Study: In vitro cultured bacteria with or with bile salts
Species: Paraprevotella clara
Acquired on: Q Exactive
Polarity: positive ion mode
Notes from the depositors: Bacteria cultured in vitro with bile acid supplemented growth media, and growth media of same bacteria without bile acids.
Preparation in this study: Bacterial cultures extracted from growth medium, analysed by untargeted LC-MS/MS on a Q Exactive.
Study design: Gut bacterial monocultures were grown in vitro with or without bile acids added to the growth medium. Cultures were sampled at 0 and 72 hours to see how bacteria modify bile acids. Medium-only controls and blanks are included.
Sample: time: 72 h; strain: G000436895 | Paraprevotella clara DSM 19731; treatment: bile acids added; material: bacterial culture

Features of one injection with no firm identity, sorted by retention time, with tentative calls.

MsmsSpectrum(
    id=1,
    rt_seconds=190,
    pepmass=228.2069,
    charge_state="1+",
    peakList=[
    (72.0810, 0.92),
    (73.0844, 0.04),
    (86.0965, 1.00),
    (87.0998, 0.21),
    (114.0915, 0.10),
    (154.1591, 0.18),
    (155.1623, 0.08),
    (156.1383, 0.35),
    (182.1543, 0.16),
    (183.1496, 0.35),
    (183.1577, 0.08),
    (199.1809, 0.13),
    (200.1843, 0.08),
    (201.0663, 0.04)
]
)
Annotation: Composition C12H26N3O+; not identified further. A better scan would help confirm this. Confidence 0.94.
Fragment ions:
m/z 72.0810 C4H10N+
m/z 86.0965 C5H12N+
m/z 114.0915 C6H12NO+
m/z 154.1591 C10H20N+ (C2H6N2O lost)
m/z 156.1383 C9H18NO+ (C3H8N2 lost)
m/z 182.1543 C11H20NO+ (CH6N2 lost)
m/z 183.1496 C10H19N2O+ (C2H7N lost)
m/z 199.1809 C11H23N2O+ (CH3N lost)

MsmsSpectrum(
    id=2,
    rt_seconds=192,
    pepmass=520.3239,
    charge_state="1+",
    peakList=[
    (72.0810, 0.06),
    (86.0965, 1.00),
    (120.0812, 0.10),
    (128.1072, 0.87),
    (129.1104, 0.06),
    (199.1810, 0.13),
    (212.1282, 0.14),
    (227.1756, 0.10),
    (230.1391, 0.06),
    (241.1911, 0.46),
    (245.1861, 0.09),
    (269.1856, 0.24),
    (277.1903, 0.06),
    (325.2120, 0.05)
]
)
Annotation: Low-mass fragments fit 128.1072 C7H14NO+, 120.0812 C8H10N+, 86.0965 C5H12N+, 72.0810 C4H10N+.

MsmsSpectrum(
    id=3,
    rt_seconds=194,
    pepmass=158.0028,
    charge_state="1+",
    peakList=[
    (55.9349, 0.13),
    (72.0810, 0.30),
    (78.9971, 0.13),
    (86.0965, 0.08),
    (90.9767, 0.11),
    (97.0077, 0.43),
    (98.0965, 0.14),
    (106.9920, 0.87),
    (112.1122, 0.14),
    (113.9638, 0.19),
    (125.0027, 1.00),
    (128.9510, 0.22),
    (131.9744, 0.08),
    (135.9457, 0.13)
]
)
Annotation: No annotation.

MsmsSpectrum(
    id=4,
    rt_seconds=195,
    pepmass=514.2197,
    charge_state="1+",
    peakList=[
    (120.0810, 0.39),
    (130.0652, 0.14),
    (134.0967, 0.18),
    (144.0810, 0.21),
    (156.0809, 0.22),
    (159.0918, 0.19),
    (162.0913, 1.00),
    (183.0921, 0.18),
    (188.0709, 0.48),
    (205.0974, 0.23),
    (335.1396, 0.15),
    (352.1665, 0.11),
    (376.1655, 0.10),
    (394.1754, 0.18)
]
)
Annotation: Ion formula probably C26H32N3O8+. Confidence 0.61.
Fragment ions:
m/z 120.0810 C8H10N+
m/z 130.0652 C9H8N+
m/z 134.0967 C9H12N+
m/z 144.0810 C10H10N+
m/z 156.0809 C11H10N+
m/z 159.0918 C10H11N2+
m/z 162.0913 C10H12NO+
m/z 183.0921 C12H11N2+
m/z 188.0709 C11H10NO2+
m/z 205.0974 C11H13N2O2+
m/z 335.1396 C20H19N2O3+
m/z 352.1665 C20H22N3O3+
m/z 376.1655 C22H22N3O3+
m/z 394.1754 C22H24N3O4+

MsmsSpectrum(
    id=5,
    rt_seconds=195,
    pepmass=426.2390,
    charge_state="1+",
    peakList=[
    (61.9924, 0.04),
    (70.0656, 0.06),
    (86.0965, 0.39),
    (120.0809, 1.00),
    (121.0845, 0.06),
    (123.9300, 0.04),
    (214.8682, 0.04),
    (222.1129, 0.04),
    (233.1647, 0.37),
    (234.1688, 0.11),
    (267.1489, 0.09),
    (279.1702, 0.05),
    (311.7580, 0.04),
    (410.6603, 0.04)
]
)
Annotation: [M+H]+ of C24H31N3O4; a weak lead is Leu-Phe-Phe, CC(C)CC(N)C(=O)NC(Cc1ccccc1)C(=O)NC(Cc1ccccc1)C(=O)O or something close to it. Class: Polypeptides. Confidence 0.53.
Fragment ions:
m/z 70.0656 C4H8N+
m/z 86.0965 C5H12N+
m/z 120.0809 C8H10N+
m/z 222.1129 C12H16NO3+
m/z 233.1647 C14H21N2O+
m/z 267.1489 C17H19N2O+
m/z 279.1702 C15H23N2O3+
Candidates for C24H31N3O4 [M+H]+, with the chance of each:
0.25 Phe-Leu-Phe, CC(C)CC(NC(=O)C(N)Cc1ccccc1)C(=O)NC(Cc1ccccc1)C(=O)O
0.14 Leu-Phe-Phe, CC(C)CC(N)C(=O)NC(Cc1ccccc1)C(=O)NC(Cc1ccccc1)C(=O)O
0.04 Phe-Phe-Leu, CC(C)CC(NC(=O)C(Cc1ccccc1)NC(=O)C(N)Cc1ccccc1)C(=O)O
0.03 Phe-Ile-Phe, CCC(C)C(NC(=O)C(N)Cc1ccccc1)C(=O)NC(Cc1ccccc1)C(=O)O
0.54 something else

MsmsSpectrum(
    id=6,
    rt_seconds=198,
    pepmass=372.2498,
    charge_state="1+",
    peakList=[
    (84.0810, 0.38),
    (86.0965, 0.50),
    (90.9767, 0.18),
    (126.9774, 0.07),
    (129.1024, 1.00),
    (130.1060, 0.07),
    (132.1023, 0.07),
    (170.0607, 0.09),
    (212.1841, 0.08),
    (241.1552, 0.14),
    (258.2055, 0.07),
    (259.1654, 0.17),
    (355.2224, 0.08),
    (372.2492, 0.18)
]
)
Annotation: C18H34N3O5+; most likely C18H33N3O5 as [M+H]+. No structure assigned. Class: Carboxylic acids and derivatives. Confidence 0.88.
Fragment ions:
m/z 84.0810 C5H10N+
m/z 86.0965 C5H12N+
m/z 129.1024 C6H13N2O+
m/z 132.1023 C6H14NO2+
m/z 170.0607 C11H8NO+
m/z 241.1552 C12H21N2O3+
m/z 259.1654 C12H23N2O4+
m/z 355.2224 C18H31N2O5+ (NH3 lost)
m/z 372.2492 C18H34N3O5+ precursor

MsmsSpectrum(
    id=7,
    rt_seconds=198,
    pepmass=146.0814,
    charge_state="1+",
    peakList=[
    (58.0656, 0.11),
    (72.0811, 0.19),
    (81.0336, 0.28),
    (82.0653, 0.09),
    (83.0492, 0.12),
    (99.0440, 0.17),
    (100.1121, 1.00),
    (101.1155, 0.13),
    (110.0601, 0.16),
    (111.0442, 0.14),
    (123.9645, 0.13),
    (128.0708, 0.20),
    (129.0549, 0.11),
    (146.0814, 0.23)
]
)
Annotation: Ion formula probably C6H12NO3+. Confidence 0.61.
Fragment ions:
m/z 58.0656 C3H8N+ (C3H4O3 lost)
m/z 72.0811 C4H10N+ (C2H2O3 lost)
m/z 81.0336 C5H5O+ (CH7NO2 lost)
m/z 82.0653 C5H8N+ (CH2O2 + H2O lost)
m/z 83.0492 C5H7O+ (CH5NO2 lost)
m/z 99.0440 C5H7O2+ (CH5NO lost)
m/z 110.0601 C6H8NO+ (2 H2O lost)
m/z 111.0442 C6H7O2+ (H2O + NH3 lost)
m/z 128.0708 C6H10NO2+ (H2O lost)
m/z 129.0549 C6H9O3+ (NH3 lost)
m/z 146.0814 C6H12NO3+ precursor

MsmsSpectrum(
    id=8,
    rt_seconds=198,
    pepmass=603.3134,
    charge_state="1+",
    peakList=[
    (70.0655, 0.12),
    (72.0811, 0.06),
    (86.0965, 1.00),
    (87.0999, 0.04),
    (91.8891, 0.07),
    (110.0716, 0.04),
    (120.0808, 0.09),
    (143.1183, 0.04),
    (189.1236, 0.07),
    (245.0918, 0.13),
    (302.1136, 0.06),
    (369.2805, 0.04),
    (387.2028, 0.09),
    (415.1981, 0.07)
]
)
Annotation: Ion formula probably C29H43N6O8+. The call may need more than this one scan. Confidence 0.58.
Fragment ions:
m/z 70.0655 C4H8N+
m/z 72.0811 C4H10N+
m/z 86.0965 C5H12N+
m/z 120.0808 C8H10N+
m/z 143.1183 C7H15N2O+
m/z 189.1236 C8H17N2O3+
m/z 245.0918 C13H13N2O3+
m/z 302.1136 C15H16N3O4+
m/z 415.1981 C21H27N4O5+

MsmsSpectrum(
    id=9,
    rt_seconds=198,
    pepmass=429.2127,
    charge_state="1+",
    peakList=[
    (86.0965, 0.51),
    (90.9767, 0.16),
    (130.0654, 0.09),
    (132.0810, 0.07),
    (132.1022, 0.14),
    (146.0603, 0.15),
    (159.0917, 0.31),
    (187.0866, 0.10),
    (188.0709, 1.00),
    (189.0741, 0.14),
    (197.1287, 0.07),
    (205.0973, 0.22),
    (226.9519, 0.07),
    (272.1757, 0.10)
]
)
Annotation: C22H29N4O5+; most likely C22H28N4O5 as [M+H]+. No structure assigned. Confidence 0.85.
Fragment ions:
m/z 86.0965 C5H12N+
m/z 130.0654 C9H8N+
m/z 132.0810 C9H10N+
m/z 132.1022 C6H14NO2+
m/z 146.0603 C9H8NO+
m/z 159.0917 C10H11N2+
m/z 187.0866 C11H11N2O+
m/z 188.0709 C11H10NO2+
m/z 197.1287 C10H17N2O2+
m/z 205.0973 C11H13N2O2+
m/z 272.1757 C16H22N3O+
Candidates, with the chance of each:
0.07 CC(C)CC(NC(=O)C1CCC(=O)N1)C(=O)NC(Cc1c[nH]c2ccccc12)C(=O)O as [M+H]+ (in silico)
0.04 CC(C)CC(NC(=O)C(N)CCC(=O)O)C(=O)NC(Cc1c[nH]c2ccccc12)C(=O)O as [M+H-H2O]+
0.89 something else

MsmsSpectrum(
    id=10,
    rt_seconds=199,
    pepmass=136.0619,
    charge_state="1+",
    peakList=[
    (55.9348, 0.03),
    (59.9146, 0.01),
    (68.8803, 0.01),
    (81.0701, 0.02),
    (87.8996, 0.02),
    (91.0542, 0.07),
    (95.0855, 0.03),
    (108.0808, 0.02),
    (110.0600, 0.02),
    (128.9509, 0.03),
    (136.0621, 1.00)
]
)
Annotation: Ion formula probably C5H6N5+.

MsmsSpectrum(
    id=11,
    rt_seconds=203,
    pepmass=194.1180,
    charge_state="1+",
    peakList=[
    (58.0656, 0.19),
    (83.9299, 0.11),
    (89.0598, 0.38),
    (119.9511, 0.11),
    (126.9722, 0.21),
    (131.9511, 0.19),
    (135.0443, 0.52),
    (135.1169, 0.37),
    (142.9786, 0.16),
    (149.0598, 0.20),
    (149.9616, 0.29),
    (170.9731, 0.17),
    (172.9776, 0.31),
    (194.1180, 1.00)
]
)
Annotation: Ion formula probably C11H16NO2+.

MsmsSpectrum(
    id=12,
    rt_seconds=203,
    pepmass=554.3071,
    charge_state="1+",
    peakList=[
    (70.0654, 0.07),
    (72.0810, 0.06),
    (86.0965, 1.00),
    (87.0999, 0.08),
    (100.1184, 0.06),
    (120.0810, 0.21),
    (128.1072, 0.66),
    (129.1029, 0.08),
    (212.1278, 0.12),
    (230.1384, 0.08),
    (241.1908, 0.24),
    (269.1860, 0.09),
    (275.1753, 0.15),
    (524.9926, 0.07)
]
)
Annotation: Low-mass fragments fit 129.1029 C6H13N2O+, 128.1072 C7H14NO+, 120.0810 C8H10N+, 86.0965 C5H12N+, 72.0810 C4H10N+, 70.0654 C4H8N+. Candidate ion formulas, none certain: C27H44N3O9+ (score 0.20, explains 74%).

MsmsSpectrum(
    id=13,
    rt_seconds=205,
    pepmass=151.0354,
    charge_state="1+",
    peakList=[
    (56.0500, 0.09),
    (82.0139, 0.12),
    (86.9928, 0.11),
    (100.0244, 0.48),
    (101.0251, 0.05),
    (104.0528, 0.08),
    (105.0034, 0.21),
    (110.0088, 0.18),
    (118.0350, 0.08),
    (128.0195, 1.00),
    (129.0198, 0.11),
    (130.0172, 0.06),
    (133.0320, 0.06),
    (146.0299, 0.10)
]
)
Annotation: Probably not a sample metabolite as such: magnesium adduct ion, MgC5H7N2O2+. Confidence 0.79.

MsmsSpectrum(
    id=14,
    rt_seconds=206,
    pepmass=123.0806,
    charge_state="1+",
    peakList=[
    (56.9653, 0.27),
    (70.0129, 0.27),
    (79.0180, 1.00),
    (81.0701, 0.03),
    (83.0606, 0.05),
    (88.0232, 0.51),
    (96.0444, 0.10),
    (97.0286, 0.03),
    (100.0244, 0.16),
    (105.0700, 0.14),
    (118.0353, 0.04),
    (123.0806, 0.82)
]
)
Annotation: C8H11O+; most likely C8H10O as [M+H]+. No structure assigned.

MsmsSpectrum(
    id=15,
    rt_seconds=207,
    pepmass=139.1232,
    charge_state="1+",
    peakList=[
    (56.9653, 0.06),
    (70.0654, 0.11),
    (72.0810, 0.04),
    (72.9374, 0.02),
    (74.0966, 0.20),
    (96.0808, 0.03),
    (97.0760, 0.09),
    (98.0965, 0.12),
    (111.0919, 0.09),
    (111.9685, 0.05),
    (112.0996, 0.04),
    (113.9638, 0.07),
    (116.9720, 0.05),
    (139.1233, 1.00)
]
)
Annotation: Ion formula probably C8H15N2+. A better scan would help confirm this. Confidence 0.72.
Fragment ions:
m/z 70.0654 C4H8N+ (C4H7N lost)
m/z 72.0810 C4H10N+ (C4H5N lost)
m/z 74.0966 C4H12N+ (C4H3N lost)
m/z 96.0808 C6H10N+ (C2H5N lost)
m/z 97.0760 C5H9N2+ (C3H6 lost)
m/z 98.0965 C6H12N+ (C2H3N lost)
m/z 111.0919 C6H11N2+ (C2H4 lost)
m/z 139.1233 C8H15N2+ precursor
